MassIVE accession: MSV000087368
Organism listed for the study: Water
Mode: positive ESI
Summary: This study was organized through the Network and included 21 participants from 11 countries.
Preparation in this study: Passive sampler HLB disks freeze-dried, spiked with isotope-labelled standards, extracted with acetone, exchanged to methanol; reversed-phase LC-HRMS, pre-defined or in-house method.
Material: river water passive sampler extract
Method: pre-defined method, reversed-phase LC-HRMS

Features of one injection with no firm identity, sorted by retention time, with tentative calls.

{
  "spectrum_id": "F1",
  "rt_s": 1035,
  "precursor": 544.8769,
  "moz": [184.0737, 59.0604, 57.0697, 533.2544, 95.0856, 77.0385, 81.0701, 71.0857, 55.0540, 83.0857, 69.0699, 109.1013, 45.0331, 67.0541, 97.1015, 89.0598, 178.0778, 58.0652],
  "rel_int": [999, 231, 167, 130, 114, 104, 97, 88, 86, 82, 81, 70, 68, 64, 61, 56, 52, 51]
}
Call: Low-mass fragments fit 109.1013 C8H13+, 97.1015 C7H13+, 95.0856 C7H11+, 89.0598 C4H9O2+, 83.0857 C6H11+, 81.0701 C6H9+, 77.0385 C6H5+, 71.0857 C5H11+, 69.0699 C5H9+, 67.0541 C5H7+, 59.0604 C2H7N2+, 58.0652 C3H8N+, 57.0697 C4H9+, 55.0540 C4H7+, 45.0331 C2H5O+.

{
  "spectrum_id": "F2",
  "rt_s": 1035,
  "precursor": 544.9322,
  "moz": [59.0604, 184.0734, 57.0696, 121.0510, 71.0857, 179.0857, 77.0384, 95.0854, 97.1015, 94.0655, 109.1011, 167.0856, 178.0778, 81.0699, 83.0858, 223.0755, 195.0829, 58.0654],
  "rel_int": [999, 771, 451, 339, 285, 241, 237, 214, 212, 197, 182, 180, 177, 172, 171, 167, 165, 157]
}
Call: Low-mass fragments fit 109.1011 C8H13+, 97.1015 C7H13+, 95.0854 C7H11+, 94.0655 C6H8N+, 83.0858 C6H11+, 81.0699 C6H9+, 77.0384 C6H5+, 71.0857 C5H11+, 59.0604 C2H7N2+, 58.0654 C3H8N+, 57.0696 C4H9+.

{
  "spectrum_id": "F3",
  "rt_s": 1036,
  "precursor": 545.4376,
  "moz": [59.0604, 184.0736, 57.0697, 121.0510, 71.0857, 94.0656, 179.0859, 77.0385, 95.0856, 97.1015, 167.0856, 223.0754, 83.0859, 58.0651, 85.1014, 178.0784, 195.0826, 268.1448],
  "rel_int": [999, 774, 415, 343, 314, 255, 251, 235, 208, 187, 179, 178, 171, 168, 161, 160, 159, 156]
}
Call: Low-mass fragments fit 97.1015 C7H13+, 95.0856 C7H11+, 94.0656 C6H8N+, 85.1014 C6H13+, 83.0859 C6H11+, 77.0385 C6H5+, 71.0857 C5H11+, 59.0604 C2H7N2+, 58.0651 C3H8N+, 57.0697 C4H9+.

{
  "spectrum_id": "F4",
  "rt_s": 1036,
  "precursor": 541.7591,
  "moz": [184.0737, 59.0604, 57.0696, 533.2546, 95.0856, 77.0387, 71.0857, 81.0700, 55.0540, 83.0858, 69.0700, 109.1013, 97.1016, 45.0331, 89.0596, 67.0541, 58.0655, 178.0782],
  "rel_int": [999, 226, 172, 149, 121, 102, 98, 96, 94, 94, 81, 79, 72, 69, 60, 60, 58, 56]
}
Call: Low-mass fragments fit 109.1013 C8H13+, 97.1016 C7H13+, 95.0856 C7H11+, 89.0596 C4H9O2+, 83.0858 C6H11+, 81.0700 C6H9+, 77.0387 C6H5+, 71.0857 C5H11+, 69.0700 C5H9+, 67.0541 C5H7+, 59.0604 C2H7N2+, 58.0655 C3H8N+, 57.0696 C4H9+, 55.0540 C4H7+, 45.0331 C2H5O+.

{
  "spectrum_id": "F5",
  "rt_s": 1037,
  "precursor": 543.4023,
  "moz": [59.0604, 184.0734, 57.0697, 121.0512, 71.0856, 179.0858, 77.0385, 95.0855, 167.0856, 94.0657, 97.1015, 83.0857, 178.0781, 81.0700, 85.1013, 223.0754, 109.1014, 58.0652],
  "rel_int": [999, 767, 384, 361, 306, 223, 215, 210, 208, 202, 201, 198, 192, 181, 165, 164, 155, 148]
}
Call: Low-mass fragments fit 109.1014 C8H13+, 97.1015 C7H13+, 95.0855 C7H11+, 85.1013 C6H13+, 83.0857 C6H11+, 81.0700 C6H9+, 77.0385 C6H5+, 71.0856 C5H11+, 59.0604 C2H7N2+, 58.0652 C3H8N+, 57.0697 C4H9+.

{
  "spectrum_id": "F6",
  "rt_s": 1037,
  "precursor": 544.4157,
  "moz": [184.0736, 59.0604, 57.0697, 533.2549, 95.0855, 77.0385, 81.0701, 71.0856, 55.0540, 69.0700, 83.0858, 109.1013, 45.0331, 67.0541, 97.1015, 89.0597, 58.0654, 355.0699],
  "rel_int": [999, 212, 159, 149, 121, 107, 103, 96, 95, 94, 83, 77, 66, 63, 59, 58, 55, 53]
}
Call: Low-mass fragments fit 109.1013 C8H13+, 97.1015 C7H13+, 95.0855 C7H11+, 89.0597 C4H9O2+, 83.0858 C6H11+, 81.0701 C6H9+, 77.0385 C6H5+, 71.0856 C5H11+, 69.0700 C5H9+, 67.0541 C5H7+, 59.0604 C2H7N2+, 58.0654 C3H8N+, 57.0697 C4H9+, 55.0540 C4H7+, 45.0331 C2H5O+.

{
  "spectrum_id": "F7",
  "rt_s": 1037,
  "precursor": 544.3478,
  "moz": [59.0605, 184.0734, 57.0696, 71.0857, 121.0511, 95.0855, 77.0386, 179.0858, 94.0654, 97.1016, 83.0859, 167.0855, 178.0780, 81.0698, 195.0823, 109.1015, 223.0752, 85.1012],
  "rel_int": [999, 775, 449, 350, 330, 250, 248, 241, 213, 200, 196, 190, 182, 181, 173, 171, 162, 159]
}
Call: Low-mass fragments fit 109.1015 C8H13+, 97.1016 C7H13+, 95.0855 C7H11+, 94.0654 C6H8N+, 85.1012 C6H13+, 83.0859 C6H11+, 81.0698 C6H9+, 77.0386 C6H5+, 71.0857 C5H11+, 59.0605 C2H7N2+, 57.0696 C4H9+.

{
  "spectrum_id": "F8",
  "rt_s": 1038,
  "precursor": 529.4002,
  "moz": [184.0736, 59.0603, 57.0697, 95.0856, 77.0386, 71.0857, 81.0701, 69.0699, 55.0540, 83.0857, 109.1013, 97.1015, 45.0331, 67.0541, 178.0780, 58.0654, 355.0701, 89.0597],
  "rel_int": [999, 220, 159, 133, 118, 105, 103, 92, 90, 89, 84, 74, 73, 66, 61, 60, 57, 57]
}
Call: Low-mass fragments fit 109.1013 C8H13+, 97.1015 C7H13+, 95.0856 C7H11+, 89.0597 C4H9O2+, 83.0857 C6H11+, 81.0701 C6H9+, 77.0386 C6H5+, 71.0857 C5H11+, 69.0699 C5H9+, 67.0541 C5H7+, 59.0603 C2H7N2+, 58.0654 C3H8N+, 57.0697 C4H9+, 55.0540 C4H7+, 45.0331 C2H5O+. Formula candidates: C32H53N2O4+ (score 0.42, explains 93%).

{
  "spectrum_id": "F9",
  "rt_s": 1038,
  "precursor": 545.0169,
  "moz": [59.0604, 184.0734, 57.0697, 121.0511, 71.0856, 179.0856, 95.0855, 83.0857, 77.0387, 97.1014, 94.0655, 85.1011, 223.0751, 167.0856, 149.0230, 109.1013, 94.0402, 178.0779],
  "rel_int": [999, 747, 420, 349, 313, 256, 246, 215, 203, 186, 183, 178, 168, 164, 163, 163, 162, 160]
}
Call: Low-mass fragments fit 149.0230 C8H5O3+, 109.1013 C8H13+, 97.1014 C7H13+, 95.0855 C7H11+, 94.0655 C6H8N+, 94.0402 C4H4N3+, 85.1011 C6H13+, 83.0857 C6H11+, 77.0387 C6H5+, 71.0856 C5H11+, 59.0604 C2H7N2+, 57.0697 C4H9+.

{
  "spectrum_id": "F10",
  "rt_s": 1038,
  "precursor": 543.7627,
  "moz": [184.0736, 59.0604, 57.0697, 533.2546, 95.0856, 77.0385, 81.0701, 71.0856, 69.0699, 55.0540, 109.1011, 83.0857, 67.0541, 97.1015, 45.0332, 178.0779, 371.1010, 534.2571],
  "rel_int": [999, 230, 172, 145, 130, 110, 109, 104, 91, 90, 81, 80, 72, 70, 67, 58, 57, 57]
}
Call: Low-mass fragments fit 109.1011 C8H13+, 97.1015 C7H13+, 95.0856 C7H11+, 83.0857 C6H11+, 81.0701 C6H9+, 77.0385 C6H5+, 71.0856 C5H11+, 69.0699 C5H9+, 67.0541 C5H7+, 59.0604 C2H7N2+, 57.0697 C4H9+, 55.0540 C4H7+, 45.0332 C2H5O+.

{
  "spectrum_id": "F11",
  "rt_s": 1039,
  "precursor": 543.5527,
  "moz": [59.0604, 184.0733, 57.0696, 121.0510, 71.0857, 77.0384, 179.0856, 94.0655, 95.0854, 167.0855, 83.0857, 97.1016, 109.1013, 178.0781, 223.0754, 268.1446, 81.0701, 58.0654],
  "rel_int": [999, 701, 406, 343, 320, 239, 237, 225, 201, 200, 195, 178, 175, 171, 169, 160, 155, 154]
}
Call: Low-mass fragments fit 109.1013 C8H13+, 97.1016 C7H13+, 95.0854 C7H11+, 94.0655 C6H8N+, 83.0857 C6H11+, 81.0701 C6H9+, 77.0384 C6H5+, 71.0857 C5H11+, 59.0604 C2H7N2+, 58.0654 C3H8N+, 57.0696 C4H9+.

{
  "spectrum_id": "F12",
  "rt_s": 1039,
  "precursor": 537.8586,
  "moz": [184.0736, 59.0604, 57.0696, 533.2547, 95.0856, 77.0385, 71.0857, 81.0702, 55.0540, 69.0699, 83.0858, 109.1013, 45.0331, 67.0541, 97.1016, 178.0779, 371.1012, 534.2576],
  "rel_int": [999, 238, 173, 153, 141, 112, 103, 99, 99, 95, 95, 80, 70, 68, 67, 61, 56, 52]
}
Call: Low-mass fragments fit 109.1013 C8H13+, 97.1016 C7H13+, 95.0856 C7H11+, 83.0858 C6H11+, 81.0702 C6H9+, 77.0385 C6H5+, 71.0857 C5H11+, 69.0699 C5H9+, 67.0541 C5H7+, 59.0604 C2H7N2+, 57.0696 C4H9+, 55.0540 C4H7+, 45.0331 C2H5O+.

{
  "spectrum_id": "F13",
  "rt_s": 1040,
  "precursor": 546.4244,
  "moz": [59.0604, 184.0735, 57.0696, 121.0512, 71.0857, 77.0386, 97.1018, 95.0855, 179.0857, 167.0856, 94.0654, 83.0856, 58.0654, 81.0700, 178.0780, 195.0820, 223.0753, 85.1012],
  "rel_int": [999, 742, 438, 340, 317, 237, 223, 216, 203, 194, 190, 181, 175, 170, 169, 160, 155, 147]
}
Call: Low-mass fragments fit 95.0855 C7H11+, 94.0654 C6H8N+, 85.1012 C6H13+, 83.0856 C6H11+, 81.0700 C6H9+, 77.0386 C6H5+, 71.0857 C5H11+, 59.0604 C2H7N2+, 58.0654 C3H8N+, 57.0696 C4H9+.

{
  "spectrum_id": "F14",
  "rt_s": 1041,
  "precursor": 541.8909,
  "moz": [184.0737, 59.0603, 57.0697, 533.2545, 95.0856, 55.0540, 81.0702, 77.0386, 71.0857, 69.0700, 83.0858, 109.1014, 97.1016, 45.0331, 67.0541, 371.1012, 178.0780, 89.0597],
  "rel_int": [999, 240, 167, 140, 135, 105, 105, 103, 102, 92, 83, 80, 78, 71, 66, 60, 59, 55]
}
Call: Low-mass fragments fit 109.1014 C8H13+, 97.1016 C7H13+, 95.0856 C7H11+, 89.0597 C4H9O2+, 83.0858 C6H11+, 81.0702 C6H9+, 77.0386 C6H5+, 71.0857 C5H11+, 69.0700 C5H9+, 67.0541 C5H7+, 59.0603 C2H7N2+, 57.0697 C4H9+, 55.0540 C4H7+, 45.0331 C2H5O+.

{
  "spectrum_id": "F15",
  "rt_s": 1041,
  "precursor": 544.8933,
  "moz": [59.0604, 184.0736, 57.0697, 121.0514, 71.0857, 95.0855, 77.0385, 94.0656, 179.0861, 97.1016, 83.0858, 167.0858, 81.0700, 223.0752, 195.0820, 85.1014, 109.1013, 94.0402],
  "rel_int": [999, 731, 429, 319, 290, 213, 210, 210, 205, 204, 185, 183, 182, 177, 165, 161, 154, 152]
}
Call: Low-mass fragments fit 167.0858 C13H11+, 109.1013 C8H13+, 97.1016 C7H13+, 95.0855 C7H11+, 94.0656 C6H8N+, 94.0402 C4H4N3+, 85.1014 C6H13+, 83.0858 C6H11+, 81.0700 C6H9+, 77.0385 C6H5+, 71.0857 C5H11+, 59.0604 C2H7N2+, 57.0697 C4H9+.
